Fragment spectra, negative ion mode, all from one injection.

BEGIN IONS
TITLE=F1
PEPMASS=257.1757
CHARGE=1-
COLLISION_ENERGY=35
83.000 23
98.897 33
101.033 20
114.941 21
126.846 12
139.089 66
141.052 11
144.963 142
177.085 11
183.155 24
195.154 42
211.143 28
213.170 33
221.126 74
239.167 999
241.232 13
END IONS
Tentative composition C14H25O4-. Confidence 0.89. It comes off at 3863 s.
Possible structures for C14H26O4 [M-H]- (probability): 11% Tetradecanedioic acid, O=C(O)CCCCCCCCCCCCC(=O)O | 89% other
Peak assignments: 239.167: C14H23O3-

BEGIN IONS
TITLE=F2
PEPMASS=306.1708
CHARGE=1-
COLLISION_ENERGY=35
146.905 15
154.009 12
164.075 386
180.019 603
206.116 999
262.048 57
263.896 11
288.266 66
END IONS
Tentative composition C17H24NO4-. Much of the strong signal is not assigned to this ion. It comes off at 3898 s.

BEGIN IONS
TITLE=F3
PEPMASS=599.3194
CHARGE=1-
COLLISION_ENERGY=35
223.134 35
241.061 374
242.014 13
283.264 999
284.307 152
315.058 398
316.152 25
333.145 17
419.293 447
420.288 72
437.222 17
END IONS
A weak lead: LPI 18:0, C27H53O12P, [M-H]-. Confidence 0.57. It comes off at 4162 s.
Peak assignments: 241.061: C11H14O4P- | 283.264: C18H35O2- | 419.293: C22H44O5P-

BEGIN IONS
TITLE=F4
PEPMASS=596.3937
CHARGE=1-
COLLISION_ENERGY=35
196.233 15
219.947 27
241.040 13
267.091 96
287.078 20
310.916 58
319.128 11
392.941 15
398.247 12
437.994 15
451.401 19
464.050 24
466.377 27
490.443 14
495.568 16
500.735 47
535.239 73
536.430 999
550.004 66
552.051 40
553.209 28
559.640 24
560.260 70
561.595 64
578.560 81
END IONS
Tentative composition C29H59NO9P-. Much of the strong signal is not assigned to this ion. It comes off at 4172 s.

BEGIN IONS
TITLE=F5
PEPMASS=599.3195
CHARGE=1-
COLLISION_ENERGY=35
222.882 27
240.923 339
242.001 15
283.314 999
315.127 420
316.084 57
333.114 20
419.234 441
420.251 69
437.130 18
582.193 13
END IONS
Tentative composition C27H52O12P-. This scan alone may not settle the call. Much of the strong signal is not assigned to this ion. It comes off at 4211 s.

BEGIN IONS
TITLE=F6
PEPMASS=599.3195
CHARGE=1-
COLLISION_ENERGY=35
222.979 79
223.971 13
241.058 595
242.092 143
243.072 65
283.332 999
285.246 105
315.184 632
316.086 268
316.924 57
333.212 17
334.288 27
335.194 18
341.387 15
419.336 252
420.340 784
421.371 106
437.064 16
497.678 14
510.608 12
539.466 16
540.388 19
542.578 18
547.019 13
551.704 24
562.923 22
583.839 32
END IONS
Tentative composition C27H52O12P-. This scan alone may not settle the call. Confidence 0.80. It comes off at 4212 s.
Peak assignments: 241.058: C7H13O9- | 243.072: C7H15O9- | 285.246: C17H33O3- | 315.184: C16H27O6- | 419.336: C23H47O6-

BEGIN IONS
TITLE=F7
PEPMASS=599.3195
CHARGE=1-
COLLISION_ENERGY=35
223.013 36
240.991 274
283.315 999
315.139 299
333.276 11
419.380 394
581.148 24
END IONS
Tentative composition C27H52O12P-. This scan alone may not settle the call. Much of the strong signal is not assigned to this ion. It comes off at 4214 s.

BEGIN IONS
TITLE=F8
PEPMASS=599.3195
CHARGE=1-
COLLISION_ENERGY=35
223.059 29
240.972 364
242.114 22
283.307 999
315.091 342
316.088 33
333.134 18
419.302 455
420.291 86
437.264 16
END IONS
Tentative composition C27H52O12P-. This scan alone may not settle the call. Much of the strong signal is not assigned to this ion. It comes off at 4214 s.

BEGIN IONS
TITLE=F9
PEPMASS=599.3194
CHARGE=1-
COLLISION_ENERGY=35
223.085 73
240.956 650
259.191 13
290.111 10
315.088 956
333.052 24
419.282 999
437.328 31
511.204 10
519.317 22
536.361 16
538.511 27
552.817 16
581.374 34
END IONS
A weak lead: LPI 18:0, C27H53O12P, [M-H]-. This scan alone may not settle the call. Confidence 0.51. It comes off at 4217 s.
Peak assignments: 315.088: C17H15O6- | 419.282: C25H39O5-

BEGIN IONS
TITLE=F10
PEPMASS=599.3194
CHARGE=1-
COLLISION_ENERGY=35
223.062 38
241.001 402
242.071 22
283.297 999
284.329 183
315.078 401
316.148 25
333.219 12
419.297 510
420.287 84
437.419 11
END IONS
Tentative composition C27H52O12P-. This scan alone may not settle the call. Confidence 0.80. It comes off at 4217 s.
Peak assignments: 241.001: C9H5O8- | 315.078: C17H16O4P- | 419.297: C22H44O5P-

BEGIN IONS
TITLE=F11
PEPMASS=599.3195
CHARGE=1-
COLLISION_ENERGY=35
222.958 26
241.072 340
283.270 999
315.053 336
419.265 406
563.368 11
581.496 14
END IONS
Tentative composition C27H52O12P-. It comes off at 4220 s.

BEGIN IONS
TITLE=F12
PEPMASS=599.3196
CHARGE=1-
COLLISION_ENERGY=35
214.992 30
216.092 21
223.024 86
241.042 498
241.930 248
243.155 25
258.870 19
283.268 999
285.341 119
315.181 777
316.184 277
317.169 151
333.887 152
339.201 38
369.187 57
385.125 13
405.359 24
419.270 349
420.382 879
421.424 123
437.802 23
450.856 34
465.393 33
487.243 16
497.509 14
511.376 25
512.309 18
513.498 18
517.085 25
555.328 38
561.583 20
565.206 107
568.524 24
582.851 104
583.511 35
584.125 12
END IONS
Tentative composition C27H52O12P-. It comes off at 4237 s.

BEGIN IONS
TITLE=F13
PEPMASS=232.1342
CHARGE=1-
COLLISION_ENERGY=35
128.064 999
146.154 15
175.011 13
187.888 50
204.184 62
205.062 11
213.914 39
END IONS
Tentative composition C14H18NO2-. Confidence 0.66. It comes off at 4249 s.

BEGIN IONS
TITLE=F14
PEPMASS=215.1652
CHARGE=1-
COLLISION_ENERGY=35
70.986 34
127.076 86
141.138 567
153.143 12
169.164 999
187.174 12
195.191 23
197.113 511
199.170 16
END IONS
Tentative composition C12H23O3-. Much of the strong signal is not assigned to this ion. It comes off at 4305 s.

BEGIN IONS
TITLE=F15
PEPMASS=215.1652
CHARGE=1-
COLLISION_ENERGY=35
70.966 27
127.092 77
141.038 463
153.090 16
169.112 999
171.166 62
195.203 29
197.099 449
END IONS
Tentative composition C12H23O3-. This scan alone may not settle the call. Much of the strong signal is not assigned to this ion. It comes off at 4308 s.

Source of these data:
Listed for the study as a whole: food metagenome, blank sample
Instrument: LTQ-FT (Thermo Fisher Scientific)
This injection: food: Cheese (Parmesan); organism: food metagenome
Title: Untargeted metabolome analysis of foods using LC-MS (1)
